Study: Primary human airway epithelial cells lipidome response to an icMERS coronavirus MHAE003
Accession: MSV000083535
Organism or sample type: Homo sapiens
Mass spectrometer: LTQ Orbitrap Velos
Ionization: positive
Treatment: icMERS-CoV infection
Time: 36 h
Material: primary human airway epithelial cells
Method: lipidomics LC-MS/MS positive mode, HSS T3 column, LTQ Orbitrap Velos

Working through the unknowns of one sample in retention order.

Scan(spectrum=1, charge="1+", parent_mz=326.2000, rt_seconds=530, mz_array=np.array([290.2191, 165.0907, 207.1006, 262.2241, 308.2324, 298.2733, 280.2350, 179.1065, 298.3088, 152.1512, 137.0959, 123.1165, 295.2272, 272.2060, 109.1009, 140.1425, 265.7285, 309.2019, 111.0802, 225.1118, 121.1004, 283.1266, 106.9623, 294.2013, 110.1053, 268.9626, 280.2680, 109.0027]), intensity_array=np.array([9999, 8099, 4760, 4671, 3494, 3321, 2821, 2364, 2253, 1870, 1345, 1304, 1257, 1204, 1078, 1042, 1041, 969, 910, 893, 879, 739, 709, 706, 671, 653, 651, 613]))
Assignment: Small ions: 140.1425 C9H18N+, 137.0959 C9H13O+, 123.1165 C9H15+, 121.1004 C9H13+, 111.0802 C7H11O+, 109.1009 C8H13+.

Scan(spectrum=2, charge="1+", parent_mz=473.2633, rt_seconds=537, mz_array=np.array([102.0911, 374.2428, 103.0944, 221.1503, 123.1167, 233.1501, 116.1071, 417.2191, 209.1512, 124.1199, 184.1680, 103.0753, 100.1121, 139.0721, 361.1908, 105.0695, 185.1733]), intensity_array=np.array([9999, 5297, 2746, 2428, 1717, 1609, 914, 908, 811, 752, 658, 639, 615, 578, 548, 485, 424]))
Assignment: Small ions: 123.1167 C9H15+, 116.1071 C6H14NO+, 103.0753 C5H11O2+, 102.0911 C5H12NO+, 100.1121 C6H14N+.

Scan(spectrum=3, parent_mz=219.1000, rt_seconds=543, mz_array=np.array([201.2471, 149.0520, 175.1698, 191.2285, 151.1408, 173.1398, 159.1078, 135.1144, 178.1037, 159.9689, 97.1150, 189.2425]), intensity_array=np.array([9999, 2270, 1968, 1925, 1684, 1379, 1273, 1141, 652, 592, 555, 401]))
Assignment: Best ion formula, uncertain: C13H15O3+. A better scan would help confirm this. Much of the strong signal is not assigned to this ion.

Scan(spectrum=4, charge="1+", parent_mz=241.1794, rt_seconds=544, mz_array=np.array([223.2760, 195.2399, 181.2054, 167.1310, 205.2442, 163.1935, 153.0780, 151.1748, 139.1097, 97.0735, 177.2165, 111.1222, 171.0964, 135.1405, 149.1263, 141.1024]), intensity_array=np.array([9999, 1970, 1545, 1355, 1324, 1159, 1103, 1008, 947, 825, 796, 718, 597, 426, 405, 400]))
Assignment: Ion formula C14H25O3+; adduct and structure open. A better scan would help confirm this. Much of the strong signal is not assigned to this ion.

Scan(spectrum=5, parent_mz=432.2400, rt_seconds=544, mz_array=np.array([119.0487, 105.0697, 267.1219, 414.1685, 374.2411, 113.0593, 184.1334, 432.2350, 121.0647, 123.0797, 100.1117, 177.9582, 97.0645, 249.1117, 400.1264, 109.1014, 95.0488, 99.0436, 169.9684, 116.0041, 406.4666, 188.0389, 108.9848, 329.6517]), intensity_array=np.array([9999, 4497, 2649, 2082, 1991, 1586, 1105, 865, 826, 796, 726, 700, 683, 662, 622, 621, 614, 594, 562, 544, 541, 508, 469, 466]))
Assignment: Small ions: 121.0647 C8H9O+, 113.0593 C6H9O2+, 109.1014 C8H13+, 105.0697 C8H9+, 100.1117 C6H14N+, 97.0645 C6H9O+, 95.0488 C6H7O+. Ranked ion formulas (unconfirmed): C21H38NO6S+, score 0.31.

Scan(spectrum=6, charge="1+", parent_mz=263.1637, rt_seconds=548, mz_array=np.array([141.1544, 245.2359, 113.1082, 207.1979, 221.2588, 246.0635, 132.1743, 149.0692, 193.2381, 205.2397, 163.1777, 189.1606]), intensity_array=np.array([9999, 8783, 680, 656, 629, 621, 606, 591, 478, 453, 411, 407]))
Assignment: Ion formula C16H23O3+; adduct and structure open. A better scan would help confirm this. Much of the strong signal is not assigned to this ion.

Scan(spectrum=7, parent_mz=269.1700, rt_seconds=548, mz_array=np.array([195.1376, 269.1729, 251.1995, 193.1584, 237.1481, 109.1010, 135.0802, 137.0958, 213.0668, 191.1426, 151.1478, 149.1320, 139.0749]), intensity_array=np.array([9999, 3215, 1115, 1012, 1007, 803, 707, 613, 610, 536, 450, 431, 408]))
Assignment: Small ions: 109.1010 C8H13+.

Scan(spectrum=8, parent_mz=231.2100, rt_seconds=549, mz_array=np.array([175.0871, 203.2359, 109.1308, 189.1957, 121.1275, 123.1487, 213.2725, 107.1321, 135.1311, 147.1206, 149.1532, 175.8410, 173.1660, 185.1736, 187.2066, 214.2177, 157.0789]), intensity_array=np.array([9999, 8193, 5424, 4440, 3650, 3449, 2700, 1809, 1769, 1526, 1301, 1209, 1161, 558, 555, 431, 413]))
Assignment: Best ion formula, uncertain: C17H27+. A better scan would help confirm this. Much of the strong signal is not assigned to this ion.

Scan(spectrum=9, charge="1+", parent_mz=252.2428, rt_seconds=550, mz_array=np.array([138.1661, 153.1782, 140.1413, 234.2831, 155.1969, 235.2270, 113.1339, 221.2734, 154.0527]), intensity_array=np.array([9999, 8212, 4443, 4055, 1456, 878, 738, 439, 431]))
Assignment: Ion formula C15H30N3+; adduct and structure open. A better scan would help confirm this. Much of the strong signal is not assigned to this ion.

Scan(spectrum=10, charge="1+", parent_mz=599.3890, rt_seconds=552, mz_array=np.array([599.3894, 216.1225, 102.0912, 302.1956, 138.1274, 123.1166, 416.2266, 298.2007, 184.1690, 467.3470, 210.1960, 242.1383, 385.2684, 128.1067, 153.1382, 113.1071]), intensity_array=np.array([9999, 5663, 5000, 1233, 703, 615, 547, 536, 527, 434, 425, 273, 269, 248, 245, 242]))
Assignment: Small ions: 138.1274 C9H16N+, 123.1166 C9H15+, 102.0912 C5H12NO+. Ranked ion formulas (unconfirmed): C31H55N2O9+, score 0.21.

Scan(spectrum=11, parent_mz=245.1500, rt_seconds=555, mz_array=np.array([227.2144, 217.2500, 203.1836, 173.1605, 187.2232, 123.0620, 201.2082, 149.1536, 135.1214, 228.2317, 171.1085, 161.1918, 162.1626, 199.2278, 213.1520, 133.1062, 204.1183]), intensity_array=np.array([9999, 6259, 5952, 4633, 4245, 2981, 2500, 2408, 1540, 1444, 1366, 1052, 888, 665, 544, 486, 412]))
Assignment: Ion formula C14H22NaO2+; adduct and structure open. Another ion of the same compound would help confirm this. Much of the strong signal is not assigned to this ion.

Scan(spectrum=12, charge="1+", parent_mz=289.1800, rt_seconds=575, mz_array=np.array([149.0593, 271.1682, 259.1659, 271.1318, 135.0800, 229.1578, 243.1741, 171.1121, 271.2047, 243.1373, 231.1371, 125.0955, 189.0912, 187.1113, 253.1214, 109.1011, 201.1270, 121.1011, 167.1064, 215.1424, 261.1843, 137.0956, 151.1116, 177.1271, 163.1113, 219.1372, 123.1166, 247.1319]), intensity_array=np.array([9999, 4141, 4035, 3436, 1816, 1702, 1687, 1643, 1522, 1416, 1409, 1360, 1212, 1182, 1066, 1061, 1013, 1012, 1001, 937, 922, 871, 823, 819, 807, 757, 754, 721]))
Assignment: Losses from the precursor: CH2O2 to 243.1741. Small ions: 163.1113 C11H15O+, 151.1116 C10H15O+, 137.0956 C9H13O+, 135.0800 C9H11O+, 123.1166 C9H15+, 121.1011 C9H13+, 109.1011 C8H13+.

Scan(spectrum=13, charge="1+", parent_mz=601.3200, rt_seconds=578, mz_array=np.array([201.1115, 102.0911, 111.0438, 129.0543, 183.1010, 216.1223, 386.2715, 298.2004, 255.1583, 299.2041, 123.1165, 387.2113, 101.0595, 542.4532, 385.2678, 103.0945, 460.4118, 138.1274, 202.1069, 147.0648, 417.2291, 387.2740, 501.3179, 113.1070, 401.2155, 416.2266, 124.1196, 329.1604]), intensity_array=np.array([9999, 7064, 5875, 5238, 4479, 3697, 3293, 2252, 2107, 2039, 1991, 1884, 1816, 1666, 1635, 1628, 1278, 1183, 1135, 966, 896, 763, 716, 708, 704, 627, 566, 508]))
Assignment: Likely (AA-BD)3 cyclic, O=C1CCCCC(=O)OCCCCOC(=O)CCCCC(=O)OCCCCOC(=O)CCCCC(=O)OCCCCO1 or a close isomer (C30H48O12, [M+H]+).
Structure candidates for C30H48O12 [M+H]+, most likely first: (AA-BD)3 cyclic, O=C1CCCCC(=O)OCCCCOC(=O)CCCCC(=O)OCCCCOC(=O)CCCCC(=O)OCCCCO1: 35%; something else: 65%
Annotated peaks: 101.0595 C5H9O2+; 111.0438 C6H7O2+; 123.1165 C9H15+; 129.0543 C6H9O3+; 147.0648 C6H11O4+; 183.1010 C10H15O3+; 201.1115 C10H17O4+; 255.1583 C14H23O4+; 401.2155 C20H33O8+

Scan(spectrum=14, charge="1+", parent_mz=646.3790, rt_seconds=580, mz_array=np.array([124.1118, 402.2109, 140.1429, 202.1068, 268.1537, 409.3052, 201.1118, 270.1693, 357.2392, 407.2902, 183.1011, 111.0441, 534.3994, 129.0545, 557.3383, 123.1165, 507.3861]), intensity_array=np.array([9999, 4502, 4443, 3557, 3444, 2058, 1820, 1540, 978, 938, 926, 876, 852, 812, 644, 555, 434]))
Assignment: Small ions: 140.1429 C9H18N+, 129.0545 C6H9O3+, 124.1118 C8H14N+, 123.1165 C9H15+, 111.0441 C6H7O2+.

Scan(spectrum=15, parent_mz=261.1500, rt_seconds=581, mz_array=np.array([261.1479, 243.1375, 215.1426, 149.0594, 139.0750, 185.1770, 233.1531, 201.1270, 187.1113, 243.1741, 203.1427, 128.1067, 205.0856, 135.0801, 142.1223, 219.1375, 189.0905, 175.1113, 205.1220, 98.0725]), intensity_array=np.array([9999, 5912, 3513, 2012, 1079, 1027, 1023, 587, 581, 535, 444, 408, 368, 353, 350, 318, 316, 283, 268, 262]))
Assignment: Reads as calcium adduct ion (CaC13H23N3+).

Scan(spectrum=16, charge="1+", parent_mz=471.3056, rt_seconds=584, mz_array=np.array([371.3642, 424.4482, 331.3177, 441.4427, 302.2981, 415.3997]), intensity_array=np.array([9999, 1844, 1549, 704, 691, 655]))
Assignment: Best ion formula, uncertain: C24H43N2O7+. A better scan would help confirm this. Much of the strong signal is not assigned to this ion.

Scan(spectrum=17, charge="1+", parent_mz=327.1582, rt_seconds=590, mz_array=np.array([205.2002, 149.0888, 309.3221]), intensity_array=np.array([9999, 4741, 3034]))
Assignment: Ion formula C20H23O4+; adduct and structure open. A better scan would help confirm this. Much of the strong signal is not assigned to this ion.

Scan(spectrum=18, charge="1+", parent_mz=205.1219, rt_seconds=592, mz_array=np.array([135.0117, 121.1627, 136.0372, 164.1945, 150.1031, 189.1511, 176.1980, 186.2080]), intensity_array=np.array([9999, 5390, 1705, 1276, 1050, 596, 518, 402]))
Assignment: Ion formula C13H17O2+; adduct and structure open. A better scan would help confirm this. Much of the strong signal is not assigned to this ion.

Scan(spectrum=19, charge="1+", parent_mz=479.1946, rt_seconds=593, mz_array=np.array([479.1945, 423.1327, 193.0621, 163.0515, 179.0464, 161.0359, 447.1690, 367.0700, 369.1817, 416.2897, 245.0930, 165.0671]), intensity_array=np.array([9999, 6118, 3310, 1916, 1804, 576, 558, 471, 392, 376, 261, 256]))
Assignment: Best ion formula, uncertain: C21H37O8P2+.
Annotated peaks: 161.0359 C6H10O3P+; 163.0515 C6H12O3P+; 165.0671 C6H14O3P+; 179.0464 C6H12O4P+; 193.0621 C7H14O4P+; 245.0930 C11H18O4P+; 367.0700 C13H21O8P2+; 369.1817 C19H30O5P+; 423.1327 C17H29O8P2+; 447.1690 C20H33O7P2+; 479.1945 precursor
